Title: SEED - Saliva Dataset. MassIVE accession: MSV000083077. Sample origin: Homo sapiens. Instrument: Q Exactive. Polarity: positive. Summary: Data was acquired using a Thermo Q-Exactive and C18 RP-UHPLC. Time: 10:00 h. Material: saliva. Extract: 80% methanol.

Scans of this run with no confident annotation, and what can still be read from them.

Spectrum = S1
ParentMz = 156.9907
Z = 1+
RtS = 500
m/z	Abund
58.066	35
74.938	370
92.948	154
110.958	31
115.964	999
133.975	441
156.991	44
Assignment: Reads as inorganic or metal-containing ion. Estimated probability 0.80.

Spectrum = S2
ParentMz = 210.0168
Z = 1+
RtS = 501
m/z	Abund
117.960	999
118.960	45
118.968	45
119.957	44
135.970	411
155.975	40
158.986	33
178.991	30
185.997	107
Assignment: Reads as inorganic or metal-containing ion. Estimated probability 0.80.

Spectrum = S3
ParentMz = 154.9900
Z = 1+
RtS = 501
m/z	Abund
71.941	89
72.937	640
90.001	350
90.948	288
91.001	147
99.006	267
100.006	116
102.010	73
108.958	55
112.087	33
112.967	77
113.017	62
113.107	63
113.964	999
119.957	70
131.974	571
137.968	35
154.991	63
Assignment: Reads as iron adduct ion (FeC4H7N2O+). Estimated probability 0.93.

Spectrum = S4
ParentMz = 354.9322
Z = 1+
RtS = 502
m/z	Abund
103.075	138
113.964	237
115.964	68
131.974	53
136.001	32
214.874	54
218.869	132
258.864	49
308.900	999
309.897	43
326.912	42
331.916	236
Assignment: Reads as inorganic or metal-containing ion. Estimated probability 0.80.

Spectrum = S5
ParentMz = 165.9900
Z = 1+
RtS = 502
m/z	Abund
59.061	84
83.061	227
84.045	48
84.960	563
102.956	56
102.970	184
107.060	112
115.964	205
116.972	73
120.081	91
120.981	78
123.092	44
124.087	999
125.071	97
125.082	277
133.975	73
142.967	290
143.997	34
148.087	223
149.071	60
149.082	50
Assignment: Formula: undetermined. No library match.

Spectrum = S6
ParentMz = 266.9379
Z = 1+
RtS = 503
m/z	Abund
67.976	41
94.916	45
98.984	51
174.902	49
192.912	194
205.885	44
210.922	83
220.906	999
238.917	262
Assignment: Reads as inorganic or metal-containing ion. Estimated probability 0.80.

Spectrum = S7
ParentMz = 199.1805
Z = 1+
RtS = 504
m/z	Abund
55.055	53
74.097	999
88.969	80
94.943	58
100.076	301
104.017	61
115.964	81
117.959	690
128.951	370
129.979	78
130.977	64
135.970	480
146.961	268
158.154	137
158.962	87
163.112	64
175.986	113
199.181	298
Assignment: The ion is C11H23N2O+. This scan alone may not settle the call. Some main peaks are unassigned, so the spectrum may be mixed.

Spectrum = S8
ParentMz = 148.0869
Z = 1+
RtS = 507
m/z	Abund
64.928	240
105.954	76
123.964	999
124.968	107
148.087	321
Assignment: Ion formula probably C8H10N3+. This scan alone may not settle the call. Some main peaks are unassigned, so the spectrum may be mixed.

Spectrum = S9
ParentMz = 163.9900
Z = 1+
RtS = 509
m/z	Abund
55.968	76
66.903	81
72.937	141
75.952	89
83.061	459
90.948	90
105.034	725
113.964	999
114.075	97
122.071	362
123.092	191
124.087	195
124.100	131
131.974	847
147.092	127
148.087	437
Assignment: Reads as inorganic or metal-containing ion. Estimated probability 0.80.

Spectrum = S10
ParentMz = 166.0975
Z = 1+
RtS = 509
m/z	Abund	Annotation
59.061	74	C2H7N2+ (loss of C6H5NO)
83.061	211	C4H7N2+ (loss of C4H5NO)
84.045	44	C4H6NO+ (loss of C4H6N2)
84.960	463
102.956	40
102.970	132
107.060	83	C6H7N2+ (loss of C2H5NO)
115.964	200
116.972	83
120.081	74
120.981	82
123.091	36
124.087	999	C6H10N3+ (loss of C2H2O)
125.071	104	C6H9N2O+ (loss of C2H3N)
125.082	402
125.972	55
133.975	77
142.967	217
148.087	199	C8H10N3+ (loss of H2O)
149.071	76	C8H9N2O+ (loss of NH3)
149.082	68
166.097	519	precursor
Assignment: Ion formula probably C8H12N3O+. Estimated probability 0.68.
Chance of each structure for C8H11N3O [M+H]+: N-(4,6-dimethylpyrimidin-2-yl)acetamide, CC(=O)Nc1nc(C)cc(C)n1: 0.04 | 1-(4,6-dimethyl-1,3,5-triazin-2-yl)propan-2-one, CC(=O)Cc1nc(C)nc(C)n1: 0.03 | N-(2,6-dimethylpyrimidin-4-yl)acetamide, CC(=O)Nc1cc(C)nc(C)n1 (in silico): 0.03 | other: 0.90

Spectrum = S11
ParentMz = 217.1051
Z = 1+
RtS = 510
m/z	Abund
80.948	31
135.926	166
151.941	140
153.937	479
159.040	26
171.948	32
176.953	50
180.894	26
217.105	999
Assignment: Reads as inorganic or metal-containing ion. Estimated probability 0.80.

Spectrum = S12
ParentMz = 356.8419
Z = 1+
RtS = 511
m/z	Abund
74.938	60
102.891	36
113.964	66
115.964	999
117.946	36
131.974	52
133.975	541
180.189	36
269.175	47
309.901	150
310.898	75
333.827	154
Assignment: Reads as inorganic or metal-containing ion. Estimated probability 0.80.

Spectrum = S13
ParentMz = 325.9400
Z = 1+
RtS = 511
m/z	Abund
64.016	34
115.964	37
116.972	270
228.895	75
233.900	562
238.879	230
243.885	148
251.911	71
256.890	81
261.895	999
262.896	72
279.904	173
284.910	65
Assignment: Reads as inorganic or metal-containing ion. Estimated probability 0.80.

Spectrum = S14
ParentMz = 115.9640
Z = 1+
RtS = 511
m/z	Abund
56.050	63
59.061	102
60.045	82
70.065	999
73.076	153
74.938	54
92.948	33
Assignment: Formula: undetermined. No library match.

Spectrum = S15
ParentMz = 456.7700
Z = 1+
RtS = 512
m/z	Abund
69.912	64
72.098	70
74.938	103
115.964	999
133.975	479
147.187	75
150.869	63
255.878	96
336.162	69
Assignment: Reads as inorganic or metal-containing ion. This scan alone may not settle the call. Estimated probability 0.77.

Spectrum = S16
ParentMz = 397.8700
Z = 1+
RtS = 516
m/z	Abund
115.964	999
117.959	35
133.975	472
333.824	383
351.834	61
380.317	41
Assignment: Reads as inorganic or metal-containing ion. Estimated probability 0.80.

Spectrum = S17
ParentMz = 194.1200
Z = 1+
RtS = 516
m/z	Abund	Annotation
58.066	172	C3H8N+ (loss of C8H8O2)
89.059	20
125.964	21
134.070	19
135.044	545	C8H7O2+ (loss of C3H9N)
135.091	17
136.086	28
155.974	19
194.117	999	precursor
Assignment: C11H16NO2+; most likely C11H15NO2 as [M+H]+. No structure assigned. Estimated probability 0.87.

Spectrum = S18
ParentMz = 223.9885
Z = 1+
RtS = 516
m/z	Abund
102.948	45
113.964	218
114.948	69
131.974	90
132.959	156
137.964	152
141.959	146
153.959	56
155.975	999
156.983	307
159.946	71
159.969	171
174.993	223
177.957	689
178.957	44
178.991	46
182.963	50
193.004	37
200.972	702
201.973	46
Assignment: Reads as inorganic or metal-containing ion. Estimated probability 0.80.

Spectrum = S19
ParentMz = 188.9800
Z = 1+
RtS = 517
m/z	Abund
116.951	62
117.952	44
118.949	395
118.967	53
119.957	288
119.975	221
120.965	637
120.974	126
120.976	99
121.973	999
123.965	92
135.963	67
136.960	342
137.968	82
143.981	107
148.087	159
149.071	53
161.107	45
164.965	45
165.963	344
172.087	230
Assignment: Reads as inorganic or metal-containing ion. Estimated probability 0.80.

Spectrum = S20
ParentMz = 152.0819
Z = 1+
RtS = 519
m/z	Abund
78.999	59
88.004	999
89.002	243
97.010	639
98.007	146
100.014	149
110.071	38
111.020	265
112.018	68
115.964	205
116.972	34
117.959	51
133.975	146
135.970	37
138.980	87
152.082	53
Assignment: Ion formula probably C7H10N3O+. This scan alone may not settle the call. Some main peaks are unassigned, so the spectrum may be mixed.

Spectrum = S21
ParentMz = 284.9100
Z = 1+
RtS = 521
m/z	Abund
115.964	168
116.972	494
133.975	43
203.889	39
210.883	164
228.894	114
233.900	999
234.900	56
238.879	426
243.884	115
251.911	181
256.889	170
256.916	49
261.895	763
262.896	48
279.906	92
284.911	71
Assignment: Reads as inorganic or metal-containing ion. Estimated probability 0.80.

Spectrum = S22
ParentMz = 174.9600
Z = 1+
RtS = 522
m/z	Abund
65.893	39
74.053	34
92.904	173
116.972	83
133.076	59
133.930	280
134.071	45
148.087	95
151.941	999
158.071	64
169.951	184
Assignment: Reads as inorganic or metal-containing ion. This scan alone may not settle the call. Estimated probability 0.78.
